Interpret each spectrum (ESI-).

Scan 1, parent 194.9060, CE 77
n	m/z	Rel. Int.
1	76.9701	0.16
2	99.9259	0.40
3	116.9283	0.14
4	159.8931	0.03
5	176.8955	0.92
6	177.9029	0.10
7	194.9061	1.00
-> Reads as inorganic or metal-containing ion. Retention time: 11.4 min.

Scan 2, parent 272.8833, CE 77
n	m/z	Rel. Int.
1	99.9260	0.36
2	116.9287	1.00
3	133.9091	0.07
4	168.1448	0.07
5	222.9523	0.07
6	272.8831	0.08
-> Reads as inorganic or metal-containing ion. Retention time: 11.4 min.

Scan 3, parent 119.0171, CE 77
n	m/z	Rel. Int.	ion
1	59.9675	0.11
2	60.9752	0.12	CHOS- loss of C3H6O
3	76.9701	0.55	CHO2S- loss of C3H6
4	119.0172	1.00	C4H7O2S- (precursor)
-> Ion formula probably C4H7O2S-. Class: Sulfonyls. Retention time: 11.4 min.

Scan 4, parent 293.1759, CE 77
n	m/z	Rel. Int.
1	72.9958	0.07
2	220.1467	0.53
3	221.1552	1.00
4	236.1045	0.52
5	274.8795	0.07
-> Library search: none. Tentative formulas, best first: C17H25O4- 0.89. Retention time: 11.5 min.

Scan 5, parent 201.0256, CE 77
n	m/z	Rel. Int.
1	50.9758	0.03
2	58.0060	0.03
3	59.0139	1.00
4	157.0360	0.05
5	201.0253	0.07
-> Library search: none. Tentative formulas, best first: C5H13O4S2- 0.26. Retention time: 11.5 min.

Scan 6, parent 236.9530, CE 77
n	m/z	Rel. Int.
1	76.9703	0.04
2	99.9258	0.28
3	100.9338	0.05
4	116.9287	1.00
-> Reads as inorganic or metal-containing ion. This scan alone may not settle the call. Retention time: 11.5 min.

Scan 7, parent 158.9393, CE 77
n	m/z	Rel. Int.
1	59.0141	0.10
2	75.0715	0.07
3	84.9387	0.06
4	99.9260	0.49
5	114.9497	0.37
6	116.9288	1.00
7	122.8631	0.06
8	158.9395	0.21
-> Reads as inorganic or metal-containing ion. Retention time: 11.5 min.

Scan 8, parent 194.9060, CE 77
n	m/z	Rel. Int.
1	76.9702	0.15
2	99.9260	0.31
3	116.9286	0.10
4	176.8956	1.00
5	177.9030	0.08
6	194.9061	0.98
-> Reads as inorganic or metal-containing ion. Retention time: 11.5 min.

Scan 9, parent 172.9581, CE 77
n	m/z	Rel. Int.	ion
1	51.9469	0.10
2	54.9072	0.09
3	76.9702	0.28	CHO2S- loss of CH4O3S
4	154.9475	1.00	C2H3O4S2- loss of H2O
-> Ion formula probably C2H5O5S2-. This scan alone may not settle the call. Retention time: 11.5 min.

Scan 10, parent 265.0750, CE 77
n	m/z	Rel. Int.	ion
1	59.0139	1.00	C2H3O2-
2	99.9828	0.23
3	156.1220	0.23
4	245.2265	0.23
-> Ion formula probably C10H17O6S-. This scan alone may not settle the call. Retention time: 11.5 min.

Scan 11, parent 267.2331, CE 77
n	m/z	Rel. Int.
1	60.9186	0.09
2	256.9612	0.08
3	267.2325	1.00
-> Ion formula probably C17H31O2-. This scan alone may not settle the call. Retention time: 11.5 min.

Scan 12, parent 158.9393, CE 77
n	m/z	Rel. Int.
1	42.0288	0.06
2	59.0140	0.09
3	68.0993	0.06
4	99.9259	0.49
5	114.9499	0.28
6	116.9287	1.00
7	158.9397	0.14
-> Reads as inorganic or metal-containing ion. Retention time: 11.6 min.

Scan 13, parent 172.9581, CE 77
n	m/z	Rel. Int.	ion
1	71.9261	0.10
2	76.9702	0.34	CHO2S- loss of CH4O3S
3	90.1235	0.11
4	102.0964	0.09
5	104.0544	0.13
6	110.1313	0.10
7	154.9477	1.00	C2H3O4S2- loss of H2O
-> Ion formula probably C2H5O5S2-. This scan alone may not settle the call. The spectrum may be mixed. Retention time: 11.6 min.

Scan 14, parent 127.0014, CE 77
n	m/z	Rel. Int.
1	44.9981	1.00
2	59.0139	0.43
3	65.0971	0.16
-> Reads as salt cluster ion (C3H4O4Na-). Retention time: 11.6 min.

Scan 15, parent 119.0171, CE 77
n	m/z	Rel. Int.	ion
1	41.9743	0.05
2	59.9673	0.09
3	60.9752	0.18	CHOS- loss of C3H6O
4	76.9702	0.82	CHO2S- loss of C3H6
5	101.0068	0.10	C4H5OS- loss of H2O
6	119.0172	1.00	C4H7O2S- (precursor)
-> Ion formula probably C4H7O2S-. Class: Sulfonyls. Retention time: 11.6 min.

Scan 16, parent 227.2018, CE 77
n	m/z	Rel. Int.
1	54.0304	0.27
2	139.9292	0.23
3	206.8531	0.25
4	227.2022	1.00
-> Ion formula C14H27O2-; adduct and structure open. May be an in-source fragment. Retention time: 11.6 min.

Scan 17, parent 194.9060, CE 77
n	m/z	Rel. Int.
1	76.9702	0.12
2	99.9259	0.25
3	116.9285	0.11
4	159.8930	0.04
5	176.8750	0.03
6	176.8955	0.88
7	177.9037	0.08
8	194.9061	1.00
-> Reads as inorganic or metal-containing ion. Retention time: 11.6 min.

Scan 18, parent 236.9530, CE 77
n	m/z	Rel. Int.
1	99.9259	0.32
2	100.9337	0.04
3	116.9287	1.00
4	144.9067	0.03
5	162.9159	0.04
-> Reads as inorganic or metal-containing ion. This scan alone may not settle the call. Retention time: 11.6 min.

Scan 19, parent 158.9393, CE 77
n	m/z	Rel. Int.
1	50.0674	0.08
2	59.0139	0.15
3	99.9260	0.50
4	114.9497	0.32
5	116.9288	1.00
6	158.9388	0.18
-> Reads as inorganic or metal-containing ion. Retention time: 11.6 min.

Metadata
Organism: Escherichia coli
MS platform: Thermo Orbitrap Exploris 240
Time: 2 h
Dose: 4x MIC
Strain: clinical isolate
Material: bacterial cell pellet
Study: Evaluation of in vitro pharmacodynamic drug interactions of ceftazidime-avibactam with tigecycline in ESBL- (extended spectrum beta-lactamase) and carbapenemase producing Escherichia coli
